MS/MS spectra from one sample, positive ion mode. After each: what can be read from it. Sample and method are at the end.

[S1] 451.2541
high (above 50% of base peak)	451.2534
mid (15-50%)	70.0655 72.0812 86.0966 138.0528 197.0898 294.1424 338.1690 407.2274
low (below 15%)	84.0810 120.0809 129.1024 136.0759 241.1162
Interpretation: Tentative composition C20H36N4NaO6+. (p = 0.69). Retention time: 2.5 min.
Peak formulas, by exact mass: 70.0655 = C4H8N+; 72.0812 = C4H10N+; 84.0810 = C5H10N+; 86.0966 = C5H12N+; 120.0809 = C8H10N+; 136.0759 = C8H10NO+; 138.0528 = C5H9NNaO2+; 197.0898 = C7H14N2NaO3+; 241.1162 = C9H18N2NaO4+; 294.1424 = C12H21N3NaO4+; 338.1690 = C14H25N3NaO5+; 407.2274 = C18H32N4NaO5+; 451.2534 = precursor

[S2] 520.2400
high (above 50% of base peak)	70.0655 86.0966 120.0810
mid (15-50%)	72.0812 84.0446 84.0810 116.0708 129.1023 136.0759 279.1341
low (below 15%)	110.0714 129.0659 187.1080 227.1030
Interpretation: Tentative composition C24H34N5O8+. Another ion of the same compound would help confirm this. (p = 0.55). Retention time: 2.5 min.
Peak formulas, by exact mass: 70.0655 = C4H8N+; 72.0812 = C4H10N+; 84.0446 = C4H6NO+; 84.0810 = C5H10N+; 86.0966 = C5H12N+; 110.0714 = C5H8N3+; 116.0708 = C5H10NO2+; 120.0810 = C8H10N+; 129.0659 = C5H9N2O2+; 136.0759 = C8H10NO+; 187.1080 = C8H15N2O3+; 227.1030 = C10H15N2O4+; 279.1341 = C14H19N2O4+

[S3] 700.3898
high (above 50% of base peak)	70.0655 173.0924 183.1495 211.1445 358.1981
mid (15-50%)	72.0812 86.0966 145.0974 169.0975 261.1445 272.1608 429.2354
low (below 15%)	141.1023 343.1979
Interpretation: C31H54N7O11+; most likely C31H53N7O11 as [M+H]+. No structure assigned. (p = 0.79). Retention time: 2.5 min.
Peak formulas, by exact mass: 70.0655 = C4H8N+; 72.0812 = C4H10N+; 86.0966 = C5H12N+; 141.1023 = C7H13N2O+; 145.0974 = C6H13N2O2+; 169.0975 = C8H13N2O2+; 173.0924 = C7H13N2O3+; 183.1495 = C10H19N2O+; 211.1445 = C11H19N2O2+; 261.1445 = C11H21N2O5+; 272.1608 = C12H22N3O4+
Chance of each structure for C31H53N7O11 [M+H]+: CC(C)CC(NC(=O)C1CCCN1C(=O)C(C)NC(=O)C(NC(=O)C(C)NC(=O)C(N)C(C)O)C(C)C)C(=O)NC(CCC(=O)O)C(=O)O (in silico) 13%; none of these 87%

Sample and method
Source: Mus musculus
Acquired on: Q Exactive
Sample: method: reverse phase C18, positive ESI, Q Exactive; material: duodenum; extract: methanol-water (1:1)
Data set: ABX 3D Mouse Plates 1-16
MassIVE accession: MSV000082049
